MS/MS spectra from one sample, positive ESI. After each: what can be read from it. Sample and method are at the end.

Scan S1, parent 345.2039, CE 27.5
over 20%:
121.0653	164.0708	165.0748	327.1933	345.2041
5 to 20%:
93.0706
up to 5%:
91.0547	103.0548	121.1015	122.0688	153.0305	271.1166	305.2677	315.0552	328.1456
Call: Losses from the precursor: H2O to 327.1933. Fragments with one fitting formula: 121.1015 C9H13+, 121.0653 C8H9O+, 103.0548 C8H7+, 93.0706 C7H9+, 91.0547 C7H7+. No confident formula. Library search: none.

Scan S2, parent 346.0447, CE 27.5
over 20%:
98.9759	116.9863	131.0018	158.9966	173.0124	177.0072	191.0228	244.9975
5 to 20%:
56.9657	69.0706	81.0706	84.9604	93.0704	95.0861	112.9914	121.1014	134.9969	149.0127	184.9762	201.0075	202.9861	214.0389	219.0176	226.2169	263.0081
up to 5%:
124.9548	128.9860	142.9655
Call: Probably not a sample metabolite as such: calcium adduct ion, CaC11H16NO9+. Confidence 0.60.

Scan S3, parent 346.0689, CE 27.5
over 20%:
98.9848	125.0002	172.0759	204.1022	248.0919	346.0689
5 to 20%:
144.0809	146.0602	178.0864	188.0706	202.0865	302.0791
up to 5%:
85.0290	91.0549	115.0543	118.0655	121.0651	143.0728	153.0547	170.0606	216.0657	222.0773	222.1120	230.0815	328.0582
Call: Losses from the precursor: CO2 to 302.0791, H3PO4 to 248.0919. Ranked ion formulas (unconfirmed): C13H17NO8P+, score 0.69. The first would be C13H16NO8P as [M+H]+. Under C13H17NO8P+: main product ions: 328.0582 C13H15NO7P+, 302.0791 C12H17NO6P+, 248.0919 C13H14NO4+, 222.1120 C12H16NO3+, 222.0773 C11H12NO4+, 216.0657 C12H10NO3+, 204.1022 C12H14NO2+, 202.0865 C12H12NO2+, 188.0706 C11H10NO2+, 178.0864 C10H12NO2+, 172.0759 C11H10NO+, 170.0606 C11H8NO+, 146.0602 C9H8NO+, 144.0809 C10H10N+, 125.0002 C2H6O4P+, 121.0651 C8H9O+, 118.0655 C8H8N+, 98.9848 H4O4P+, 91.0549 C7H7+. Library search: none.

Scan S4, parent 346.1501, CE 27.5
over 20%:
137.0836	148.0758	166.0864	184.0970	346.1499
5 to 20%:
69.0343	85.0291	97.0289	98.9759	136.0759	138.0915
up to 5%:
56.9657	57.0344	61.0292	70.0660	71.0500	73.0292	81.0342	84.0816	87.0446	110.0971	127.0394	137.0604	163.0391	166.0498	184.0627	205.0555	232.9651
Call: Likely formula C15H23NO8 ([M+H]+, ion C15H24NO8+). Confidence 0.84.
Peak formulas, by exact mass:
- 61.0292 C2H5O2+
- 69.0343 C4H5O+
- 70.0660 C4H8N+
- 71.0500 C4H7O+
- 73.0292 C3H5O2+
- 85.0291 C4H5O2+
- 97.0289 C5H5O2+
- 110.0971 C7H12N+
- 127.0394 C6H7O3+
- 136.0759 C8H10NO+
- 137.0604 C8H9O2+
- 137.0836 C8H11NO+•
- 138.0915 C8H12NO+
- 148.0758 C9H10NO+
- 163.0391 C9H7O3+
- 166.0498 C8H8NO3+
- 166.0864 C9H12NO2+
- 184.0970 C9H14NO3+
- 346.1499 C15H24NO8+ precursor

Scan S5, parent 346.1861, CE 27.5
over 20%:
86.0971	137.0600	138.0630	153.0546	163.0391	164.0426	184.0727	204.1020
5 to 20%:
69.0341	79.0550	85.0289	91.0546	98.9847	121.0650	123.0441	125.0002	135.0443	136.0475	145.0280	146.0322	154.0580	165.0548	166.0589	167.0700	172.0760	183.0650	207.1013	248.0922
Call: Fragments with one fitting formula: 153.0546 C8H9O3+, 123.0441 C7H7O2+, 121.0650 C8H9O+, 91.0546 C7H7+, 86.0971 C5H12N+, 85.0289 C4H5O2+, 69.0341 C4H5O+. No confident formula. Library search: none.

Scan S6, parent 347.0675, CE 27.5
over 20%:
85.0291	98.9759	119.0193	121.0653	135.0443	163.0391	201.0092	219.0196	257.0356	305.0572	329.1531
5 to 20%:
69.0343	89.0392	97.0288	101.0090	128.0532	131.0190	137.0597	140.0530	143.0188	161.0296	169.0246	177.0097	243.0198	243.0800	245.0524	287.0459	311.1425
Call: Losses from the precursor: C2H2O to 305.0572, C2H4O2 to 287.0459, C6H10O4 to 201.0092. Fragments with one fitting formula: 169.0246 C6H5N2O4+, 121.0653 C8H9O+, 97.0288 C5H5O2+, 89.0392 C7H5+, 85.0291 C4H5O2+. Ranked ion formulas (unconfirmed): C14H16N2NaO5S+, score 0.16. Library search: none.

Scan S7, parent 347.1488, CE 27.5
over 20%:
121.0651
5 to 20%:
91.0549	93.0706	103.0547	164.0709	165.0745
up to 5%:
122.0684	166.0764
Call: Likely formula C19H22O6 ([M+H]+, ion C19H23O6+). Confidence 0.82.
Candidates, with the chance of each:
- CC=C1C(O)OC=C(C(O)OC)C1CC(=O)OCCc1ccc(O)cc1 as [M+H-H2O]+ 7%
- CC=C1COC=C(C(=O)OC)C1CC(=O)OCCc1ccc(O)cc1 as [M+H]+ (in silico) 5%
- other 88%
Peak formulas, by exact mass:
- 91.0549 C7H7+
- 93.0706 C7H9+
- 103.0547 C8H7+
- 121.0651 C8H9O+

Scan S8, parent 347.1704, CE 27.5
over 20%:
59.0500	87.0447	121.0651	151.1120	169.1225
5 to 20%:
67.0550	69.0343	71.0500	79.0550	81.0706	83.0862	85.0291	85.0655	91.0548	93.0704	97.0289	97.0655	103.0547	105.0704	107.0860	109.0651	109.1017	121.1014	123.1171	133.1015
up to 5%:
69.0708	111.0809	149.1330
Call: Likely formula C16H26O8 ([M+H]+, ion C16H27O8+). Confidence 0.80.
Peak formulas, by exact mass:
- 59.0500 C3H7O+
- 67.0550 C5H7+
- 69.0343 C4H5O+
- 69.0708 C5H9+
- 71.0500 C4H7O+
- 79.0550 C6H7+
- 81.0706 C6H9+
- 83.0862 C6H11+
- 85.0291 C4H5O2+
- 85.0655 C5H9O+
- 87.0447 C4H7O2+
- 91.0548 C7H7+
- 93.0704 C7H9+
- 97.0289 C5H5O2+
- 97.0655 C6H9O+
- 103.0547 C8H7+
- 105.0704 C8H9+
- 107.0860 C8H11+
- 109.0651 C7H9O+
- 109.1017 C8H13+
- 111.0809 C7H11O+
- 121.0651 C8H9O+
- 121.1014 C9H13+
- 123.1171 C9H15+
- 133.1015 C10H13+
- 149.1330 C11H17+
- 151.1120 C10H15O+
- 169.1225 C10H17O2+

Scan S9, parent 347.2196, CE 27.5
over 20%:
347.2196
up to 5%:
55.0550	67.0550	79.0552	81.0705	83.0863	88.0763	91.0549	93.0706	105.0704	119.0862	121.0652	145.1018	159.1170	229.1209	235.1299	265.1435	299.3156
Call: Best ion formula, uncertain: C19H32NaO4+. Confidence 0.53.
Peak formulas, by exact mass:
- 55.0550 C4H7+
- 67.0550 C5H7+
- 79.0552 C6H7+
- 81.0705 C6H9+
- 83.0863 C6H11+
- 91.0549 C7H7+
- 93.0706 C7H9+
- 105.0704 C8H9+
- 119.0862 C9H11+
- 121.0652 C8H9O+
- 145.1018 C11H13+
- 159.1170 C12H15+
- 229.1209 C13H18NaO2+
- 347.2196 C19H32NaO4+ precursor

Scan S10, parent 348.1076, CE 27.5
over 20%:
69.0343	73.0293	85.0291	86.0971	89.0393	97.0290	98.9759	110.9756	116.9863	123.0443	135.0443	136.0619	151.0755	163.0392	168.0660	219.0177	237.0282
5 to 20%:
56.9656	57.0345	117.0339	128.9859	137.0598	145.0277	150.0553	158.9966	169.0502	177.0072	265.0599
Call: Best ion formula, uncertain: C17H18NO7+. Confidence 0.61.
Peak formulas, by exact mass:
- 57.0345 C3H5O+
- 69.0343 C4H5O+
- 73.0293 C3H5O2+
- 85.0291 C4H5O2+
- 89.0393 C7H5+
- 97.0290 C5H5O2+
- 117.0339 C8H5O+
- 123.0443 C7H7O2+
- 135.0443 C8H7O2+
- 137.0598 C8H9O2+
- 150.0553 C8H8NO2+
- 151.0755 C9H11O2+
- 163.0392 C9H7O3+
- 168.0660 C8H10NO3+
- 169.0502 C8H9O4+
- 237.0282 C10H7NO6+•

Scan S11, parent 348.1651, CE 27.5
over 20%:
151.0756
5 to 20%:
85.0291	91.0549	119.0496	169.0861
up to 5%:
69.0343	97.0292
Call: [M+NH4]+ of C15H22O8; probably COc1cc(CCO)ccc1OC1OC(CO)C(O)C(O)C1O or a near isomer. Likely class: Organooxygen compounds. Confidence 0.77.
Candidates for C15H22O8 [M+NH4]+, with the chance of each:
- COc1cc(CCO)ccc1OC1OC(CO)C(O)C(O)C1O 12%
- COc1cc(CCOC2OC(CO)C(O)C(O)C2O)ccc1O 8%
- COc1ccc(CCO)cc1OC1OC(CO)C(O)C(O)C1O (in silico) 3%
- other 77%
Peak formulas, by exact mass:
- 85.0291 C4H5O2+
- 91.0549 C7H7+
- 97.0292 C5H5O2+
- 119.0496 C8H7O+
- 151.0756 C9H11O2+
- 169.0861 C9H13O3+

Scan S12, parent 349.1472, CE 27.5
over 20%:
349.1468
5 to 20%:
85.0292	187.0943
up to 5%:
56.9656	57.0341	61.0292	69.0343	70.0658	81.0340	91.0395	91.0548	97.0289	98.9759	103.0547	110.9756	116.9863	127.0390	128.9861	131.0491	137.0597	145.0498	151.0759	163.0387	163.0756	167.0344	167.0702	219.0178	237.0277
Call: Best ion formula, uncertain: C13H26NaO9+. Confidence 0.60.
Peak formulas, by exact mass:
- 57.0341 C3H5O+
- 61.0292 C2H5O2+
- 69.0343 C4H5O+
- 81.0340 C5H5O+
- 85.0292 C4H5O2+
- 91.0395 C3H7O3+
- 91.0548 C7H7+
- 97.0289 C5H5O2+
- 103.0547 C8H7+
- 127.0390 C6H7O3+
- 131.0491 C9H7O+
- 137.0597 C8H9O2+
- 145.0498 C6H9O4+
- 151.0759 C9H11O2+
- 163.0387 C9H7O3+
- 163.0756 C10H11O2+
- 167.0344 C8H7O4+
- 167.0702 C9H11O3+
- 187.0943 C7H16NaO4+
- 349.1468 C13H26NaO9+ precursor

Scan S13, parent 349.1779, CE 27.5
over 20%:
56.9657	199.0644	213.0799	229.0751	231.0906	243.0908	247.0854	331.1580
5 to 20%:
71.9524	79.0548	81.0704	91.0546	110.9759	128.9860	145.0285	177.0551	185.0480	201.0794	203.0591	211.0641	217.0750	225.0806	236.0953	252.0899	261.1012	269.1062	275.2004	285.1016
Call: Fragments with one fitting formula: 91.0546 C7H7+, 81.0704 C6H9+, 79.0548 C6H7+. No confident formula. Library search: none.

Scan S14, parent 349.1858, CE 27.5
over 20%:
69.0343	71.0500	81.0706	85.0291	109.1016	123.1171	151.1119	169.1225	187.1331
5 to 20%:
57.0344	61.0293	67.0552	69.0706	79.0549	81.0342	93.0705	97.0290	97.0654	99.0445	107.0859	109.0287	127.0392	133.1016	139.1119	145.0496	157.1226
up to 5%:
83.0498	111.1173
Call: Likely formula C16H28O8 ([M+H]+, ion C16H29O8+). Confidence 0.76.
Peak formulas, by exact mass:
- 57.0344 C3H5O+
- 61.0293 C2H5O2+
- 67.0552 C5H7+
- 69.0343 C4H5O+
- 69.0706 C5H9+
- 71.0500 C4H7O+
- 79.0549 C6H7+
- 81.0342 C5H5O+
- 81.0706 C6H9+
- 83.0498 C5H7O+
- 85.0291 C4H5O2+
- 93.0705 C7H9+
- 97.0290 C5H5O2+
- 97.0654 C6H9O+
- 99.0445 C5H7O2+
- 107.0859 C8H11+
- 109.0287 C6H5O2+
- 109.1016 C8H13+
- 111.1173 C8H15+
- 123.1171 C9H15+
- 127.0392 C6H7O3+
- 133.1016 C10H13+
- 139.1119 C9H15O+
- 145.0496 C6H9O4+
- 151.1119 C10H15O+
- 157.1226 C9H17O2+
- 169.1225 C10H17O2+
- 187.1331 C10H19O3+

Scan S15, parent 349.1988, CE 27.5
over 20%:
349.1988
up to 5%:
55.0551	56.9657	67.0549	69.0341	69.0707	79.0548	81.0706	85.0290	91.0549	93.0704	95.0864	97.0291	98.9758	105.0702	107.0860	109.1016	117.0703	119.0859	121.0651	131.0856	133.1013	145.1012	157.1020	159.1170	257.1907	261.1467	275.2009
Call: Best ion formula, uncertain: C18H30NaO5+. Confidence 0.73.
Peak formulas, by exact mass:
- 55.0551 C4H7+
- 67.0549 C5H7+
- 69.0341 C4H5O+
- 69.0707 C5H9+
- 79.0548 C6H7+
- 81.0706 C6H9+
- 85.0290 C4H5O2+
- 91.0549 C7H7+
- 93.0704 C7H9+
- 95.0864 C7H11+
- 97.0291 C5H5O2+
- 105.0702 C8H9+
- 107.0860 C8H11+
- 109.1016 C8H13+
- 117.0703 C9H9+
- 119.0859 C9H11+
- 121.0651 C8H9O+
- 131.0856 C10H11+
- 133.1013 C10H13+
- 145.1012 C11H13+
- 157.1020 C12H13+
- 159.1170 C12H15+
- 257.1907 C18H25O+
- 261.1467 C14H22NaO3+
- 275.2009 C18H27O2+
- 349.1988 C18H30NaO5+ precursor

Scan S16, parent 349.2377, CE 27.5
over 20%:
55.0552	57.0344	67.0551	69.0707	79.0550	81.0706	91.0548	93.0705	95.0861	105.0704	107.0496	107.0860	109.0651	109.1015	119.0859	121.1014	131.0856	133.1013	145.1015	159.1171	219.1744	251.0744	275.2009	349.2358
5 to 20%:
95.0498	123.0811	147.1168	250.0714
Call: Fragments with one fitting formula: 159.1171 C12H15+, 147.1168 C11H15+, 145.1015 C11H13+, 133.1013 C10H13+, 131.0856 C10H11+, 123.0811 C8H11O+, 121.1014 C9H13+, 119.0859 C9H11+, 109.1015 C8H13+, 109.0651 C7H9O+, 107.0860 C8H11+, 107.0496 C7H7O+, 105.0704 C8H9+, 95.0861 C7H11+, 95.0498 C6H7O+, 93.0705 C7H9+, 91.0548 C7H7+, 81.0706 C6H9+. Often a marker: 91.0548 (benzyl or tropylium); isomers are possible. No confident formula. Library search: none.

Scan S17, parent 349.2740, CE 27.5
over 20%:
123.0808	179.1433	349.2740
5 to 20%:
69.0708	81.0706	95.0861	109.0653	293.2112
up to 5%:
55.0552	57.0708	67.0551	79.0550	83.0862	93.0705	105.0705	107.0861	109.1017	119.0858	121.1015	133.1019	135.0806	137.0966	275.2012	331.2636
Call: Tentatively 12,15-Epoxy-13,14-dimethyleicosa-10,12,14-trienoic acid, CCCCCc1oc(C=CCCCCCCCCC(=O)O)c(C)c1C or a related isomer (C22H36O3, [M+H]+). Likely class: Fatty Acyls. Confidence 0.54.
Candidates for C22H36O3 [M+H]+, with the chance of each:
- 12,15-Epoxy-13,14-dimethyleicosa-10,12,14-trienoic acid, CCCCCc1oc(C=CCCCCCCCCC(=O)O)c(C)c1C 54%
- other 46%
Peak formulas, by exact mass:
- 55.0552 C4H7+
- 57.0708 C4H9+
- 67.0551 C5H7+
- 69.0708 C5H9+
- 79.0550 C6H7+
- 81.0706 C6H9+
- 83.0862 C6H11+
- 93.0705 C7H9+
- 95.0861 C7H11+
- 105.0705 C8H9+
- 107.0861 C8H11+
- 109.0653 C7H9O+
- 109.1017 C8H13+
- 119.0858 C9H11+
- 121.1015 C9H13+
- 123.0808 C8H11O+
- 133.1019 C10H13+
- 135.0806 C9H11O+
- 137.0966 C9H13O+
- 179.1433 C12H19O+
- 293.2112 C18H29O3+
- 331.2636 C22H35O2+
- 349.2740 C22H37O3+ precursor

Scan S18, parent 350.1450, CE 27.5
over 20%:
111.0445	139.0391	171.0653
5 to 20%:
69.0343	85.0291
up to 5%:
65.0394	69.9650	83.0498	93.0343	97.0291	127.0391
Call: Tentatively COc1ccc(O)c(OC2OC(CO)C(O)C(O)C2O)c1OC or a related isomer (C14H20O9, [M+NH4]+). Likely class: Organooxygen compounds. Confidence 0.51.
Candidates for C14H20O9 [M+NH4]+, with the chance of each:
- Koaburaside, COc1cc(OC2OC(CO)C(O)C(O)C2O)cc(OC)c1O 23%
- Leonuriside A, COc1cc(O)cc(OC)c1OC1OC(CO)C(O)C(O)C1O 10%
- COc1ccc(O)c(OC2OC(CO)C(O)C(O)C2O)c1OC 5%
- other 62%
Peak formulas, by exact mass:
- 65.0394 C5H5+
- 69.0343 C4H5O+
- 85.0291 C4H5O2+
- 93.0343 C6H5O+
- 97.0291 C5H5O2+
- 111.0445 C6H7O2+
- 139.0391 C7H7O3+
- 171.0653 C8H11O4+

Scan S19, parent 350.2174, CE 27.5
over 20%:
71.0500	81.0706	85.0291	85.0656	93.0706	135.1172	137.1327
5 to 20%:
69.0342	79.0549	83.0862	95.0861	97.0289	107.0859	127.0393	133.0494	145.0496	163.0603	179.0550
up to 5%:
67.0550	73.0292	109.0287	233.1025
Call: Fragments with one fitting formula: 163.0603 C6H11O5+, 137.1327 C10H17+, 135.1172 C10H15+, 127.0393 C6H7O3+, 107.0859 C8H11+, 97.0289 C5H5O2+, 95.0861 C7H11+, 93.0706 C7H9+, 85.0291 C4H5O2+, 83.0862 C6H11+, 81.0706 C6H9+, 79.0549 C6H7+. No confident formula. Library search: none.

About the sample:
Study organism: Osmanthus fragrans
MS platform: Q Exactive
Project: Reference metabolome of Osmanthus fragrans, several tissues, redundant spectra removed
